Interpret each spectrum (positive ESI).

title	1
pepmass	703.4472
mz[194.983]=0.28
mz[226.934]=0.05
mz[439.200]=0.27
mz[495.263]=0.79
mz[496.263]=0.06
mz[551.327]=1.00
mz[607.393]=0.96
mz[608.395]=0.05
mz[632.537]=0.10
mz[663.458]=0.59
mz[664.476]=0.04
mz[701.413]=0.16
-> Best ion formula, uncertain: C42H65NaO5P+. Confidence 0.87. tR 8.4 min.
Assigned peaks: 439.200: C24H33NaO4P+; 495.263: C28H41NaO4P+; 607.393: C38H56O4P+ (loss of C4H9NaO)

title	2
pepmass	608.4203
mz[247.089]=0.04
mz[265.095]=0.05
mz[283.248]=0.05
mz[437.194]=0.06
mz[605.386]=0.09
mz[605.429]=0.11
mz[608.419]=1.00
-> Best ion formula, uncertain: C31H64NO6P2+. A better scan would help confirm this. tR 7.9 min.

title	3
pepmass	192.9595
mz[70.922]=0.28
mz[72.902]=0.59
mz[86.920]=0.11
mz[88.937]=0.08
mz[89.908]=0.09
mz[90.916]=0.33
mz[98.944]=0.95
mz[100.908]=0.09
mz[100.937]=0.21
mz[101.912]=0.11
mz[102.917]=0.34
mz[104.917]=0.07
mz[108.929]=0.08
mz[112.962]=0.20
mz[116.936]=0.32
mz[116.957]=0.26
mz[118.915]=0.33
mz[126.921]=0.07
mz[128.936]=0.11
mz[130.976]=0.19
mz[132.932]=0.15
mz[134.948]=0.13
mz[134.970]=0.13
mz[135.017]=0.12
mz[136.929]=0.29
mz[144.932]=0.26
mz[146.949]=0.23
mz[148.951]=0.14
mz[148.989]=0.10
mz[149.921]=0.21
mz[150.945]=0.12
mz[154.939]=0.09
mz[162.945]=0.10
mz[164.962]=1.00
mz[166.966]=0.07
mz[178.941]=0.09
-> Reads as inorganic or metal-containing ion. Confidence 0.80. tR 9.5 min.

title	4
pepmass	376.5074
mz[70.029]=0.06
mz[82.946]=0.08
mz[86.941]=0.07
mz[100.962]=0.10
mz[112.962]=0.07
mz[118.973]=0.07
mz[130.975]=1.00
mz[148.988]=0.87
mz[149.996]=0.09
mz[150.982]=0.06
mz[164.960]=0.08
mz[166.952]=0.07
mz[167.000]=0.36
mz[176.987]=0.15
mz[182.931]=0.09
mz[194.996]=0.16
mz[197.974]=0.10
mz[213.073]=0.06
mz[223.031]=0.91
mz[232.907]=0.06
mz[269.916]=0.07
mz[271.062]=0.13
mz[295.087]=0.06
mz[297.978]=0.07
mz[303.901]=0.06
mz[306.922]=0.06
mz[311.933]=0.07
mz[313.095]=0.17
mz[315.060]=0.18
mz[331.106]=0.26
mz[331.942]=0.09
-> Reads as inorganic or metal-containing ion. A better scan would help confirm this. Confidence 0.78. tR 9.6 min.

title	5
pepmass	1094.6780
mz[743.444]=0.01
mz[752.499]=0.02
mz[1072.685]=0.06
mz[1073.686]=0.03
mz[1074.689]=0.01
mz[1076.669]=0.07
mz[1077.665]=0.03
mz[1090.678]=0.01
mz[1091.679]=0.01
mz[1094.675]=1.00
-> Best ion formula, uncertain: C58H92N7O13+. A better scan would help confirm this. tR 6.5 min.

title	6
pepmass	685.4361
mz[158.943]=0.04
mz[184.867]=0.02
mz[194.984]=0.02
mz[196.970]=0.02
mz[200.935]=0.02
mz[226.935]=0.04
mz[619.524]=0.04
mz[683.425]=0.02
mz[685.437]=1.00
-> Ion formula C42H63NaO4P+; adduct and structure open. This ion alone may not settle the call. tR 8.9 min.

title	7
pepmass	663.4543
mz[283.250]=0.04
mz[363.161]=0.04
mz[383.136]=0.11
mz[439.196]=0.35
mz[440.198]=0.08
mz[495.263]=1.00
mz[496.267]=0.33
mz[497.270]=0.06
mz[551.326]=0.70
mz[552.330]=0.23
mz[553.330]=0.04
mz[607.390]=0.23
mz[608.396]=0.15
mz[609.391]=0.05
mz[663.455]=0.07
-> Ion formula C42H64O4P+; adduct and structure open. A better scan would help confirm this. tR 7.3 min.

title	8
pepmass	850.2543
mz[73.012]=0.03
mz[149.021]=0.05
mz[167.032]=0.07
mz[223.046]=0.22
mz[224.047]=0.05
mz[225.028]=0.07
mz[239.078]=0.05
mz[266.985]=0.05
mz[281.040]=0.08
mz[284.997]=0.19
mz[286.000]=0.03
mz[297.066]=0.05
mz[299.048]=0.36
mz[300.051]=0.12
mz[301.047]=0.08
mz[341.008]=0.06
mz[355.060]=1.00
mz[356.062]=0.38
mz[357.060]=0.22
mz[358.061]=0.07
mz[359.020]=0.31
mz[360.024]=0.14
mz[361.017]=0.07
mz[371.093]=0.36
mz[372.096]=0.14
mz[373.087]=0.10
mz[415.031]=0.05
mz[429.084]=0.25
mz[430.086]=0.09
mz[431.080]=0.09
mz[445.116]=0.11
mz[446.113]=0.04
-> Best ion formula, uncertain: C42H44NO18+. This ion alone may not settle the call. Confidence 0.75. tR 7.6 min.
Assigned peaks: 284.997: C6H7NO12+•; 357.060: C18H13O8+; 415.031: C19H11O11+; 429.084: C24H15NO7+•; 445.116: C25H19NO7+•

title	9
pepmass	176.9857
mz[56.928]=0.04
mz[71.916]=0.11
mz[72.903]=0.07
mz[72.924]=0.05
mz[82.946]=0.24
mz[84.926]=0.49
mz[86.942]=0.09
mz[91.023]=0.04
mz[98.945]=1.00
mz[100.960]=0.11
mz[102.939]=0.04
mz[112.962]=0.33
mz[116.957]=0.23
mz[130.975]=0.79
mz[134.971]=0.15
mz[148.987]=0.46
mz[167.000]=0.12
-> Reads as inorganic or metal-containing ion. Confidence 0.80. tR 9.5 min.

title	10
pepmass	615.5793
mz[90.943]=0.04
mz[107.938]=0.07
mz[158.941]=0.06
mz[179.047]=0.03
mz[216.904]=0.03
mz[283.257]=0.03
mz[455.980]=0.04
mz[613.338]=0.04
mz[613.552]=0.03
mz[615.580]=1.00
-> Reads as inorganic or metal-containing ion. Confidence 0.65. tR 9.1 min.

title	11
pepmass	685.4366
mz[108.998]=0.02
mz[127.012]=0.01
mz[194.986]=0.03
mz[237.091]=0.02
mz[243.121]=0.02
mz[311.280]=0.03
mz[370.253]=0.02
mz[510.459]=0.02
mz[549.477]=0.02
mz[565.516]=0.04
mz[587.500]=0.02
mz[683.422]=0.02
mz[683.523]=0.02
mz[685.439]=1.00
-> Best ion formula, uncertain: C37H67O7P2+. A better scan would help confirm this. tR 7.1 min.

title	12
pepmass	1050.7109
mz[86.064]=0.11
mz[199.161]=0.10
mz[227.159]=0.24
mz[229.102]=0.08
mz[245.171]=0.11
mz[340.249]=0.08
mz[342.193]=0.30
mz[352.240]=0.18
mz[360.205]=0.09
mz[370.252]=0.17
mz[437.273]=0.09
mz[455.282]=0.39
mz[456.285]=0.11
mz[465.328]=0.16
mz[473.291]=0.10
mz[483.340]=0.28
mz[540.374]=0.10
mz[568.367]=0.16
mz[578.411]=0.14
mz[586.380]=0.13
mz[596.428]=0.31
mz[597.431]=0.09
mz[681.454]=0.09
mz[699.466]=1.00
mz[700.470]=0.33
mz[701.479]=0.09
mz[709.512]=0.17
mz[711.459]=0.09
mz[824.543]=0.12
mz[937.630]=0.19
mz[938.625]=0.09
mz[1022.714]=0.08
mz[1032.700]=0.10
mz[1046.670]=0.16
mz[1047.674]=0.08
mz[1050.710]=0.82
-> Losses from the precursor: H2O to 1032.700. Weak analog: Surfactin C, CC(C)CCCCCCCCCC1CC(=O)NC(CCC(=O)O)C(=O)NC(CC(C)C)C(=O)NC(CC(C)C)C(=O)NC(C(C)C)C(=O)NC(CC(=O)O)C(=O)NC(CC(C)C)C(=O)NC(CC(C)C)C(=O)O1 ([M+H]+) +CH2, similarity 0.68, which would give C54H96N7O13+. tR 6.3 min.

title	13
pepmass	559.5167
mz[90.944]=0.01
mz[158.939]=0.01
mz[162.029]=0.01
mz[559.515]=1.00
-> Reads as inorganic or metal-containing ion. A better scan would help confirm this. Confidence 0.78. tR 8.6 min.

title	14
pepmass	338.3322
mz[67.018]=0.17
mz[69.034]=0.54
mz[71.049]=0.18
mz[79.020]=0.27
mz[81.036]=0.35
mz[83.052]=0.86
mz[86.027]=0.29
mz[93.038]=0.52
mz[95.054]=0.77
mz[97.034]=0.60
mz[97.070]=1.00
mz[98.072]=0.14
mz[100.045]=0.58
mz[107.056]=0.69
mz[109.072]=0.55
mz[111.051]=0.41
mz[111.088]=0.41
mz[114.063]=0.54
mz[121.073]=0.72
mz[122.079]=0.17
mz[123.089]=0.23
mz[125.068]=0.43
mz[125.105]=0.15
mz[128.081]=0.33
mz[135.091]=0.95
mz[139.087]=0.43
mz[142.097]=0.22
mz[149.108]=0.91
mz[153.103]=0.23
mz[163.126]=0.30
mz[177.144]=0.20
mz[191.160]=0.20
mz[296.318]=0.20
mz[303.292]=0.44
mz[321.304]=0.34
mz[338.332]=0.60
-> Losses from the precursor: NH3 to 321.304. Fragments with one fitting formula: 71.049 C4H7O+, 67.018 C4H3O+. tR 6.8 min.

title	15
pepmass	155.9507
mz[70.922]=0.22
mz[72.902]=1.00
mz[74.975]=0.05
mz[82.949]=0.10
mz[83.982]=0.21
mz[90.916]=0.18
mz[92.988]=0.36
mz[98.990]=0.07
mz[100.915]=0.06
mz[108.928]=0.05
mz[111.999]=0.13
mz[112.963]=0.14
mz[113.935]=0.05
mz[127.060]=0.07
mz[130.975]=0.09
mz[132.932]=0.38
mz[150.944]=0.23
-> Reads as inorganic or metal-containing ion. Confidence 0.80. tR 9.5 min.

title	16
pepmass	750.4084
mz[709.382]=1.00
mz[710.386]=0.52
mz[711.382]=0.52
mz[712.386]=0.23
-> Ranked ion formulas (unconfirmed): C39H60NO13+ (score 0.24, explains 76%). tR 7.9 min.

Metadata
Source given for the study: Skin microbe isolates
MS platform: impact HD
Setting: human skin isolate
Medium: TSB
Material: culture extract of skin isolate
Extract: SPE HLB, 100% MeOH elution
Dataset: Human Skin Microbiome Isolates
Keywords: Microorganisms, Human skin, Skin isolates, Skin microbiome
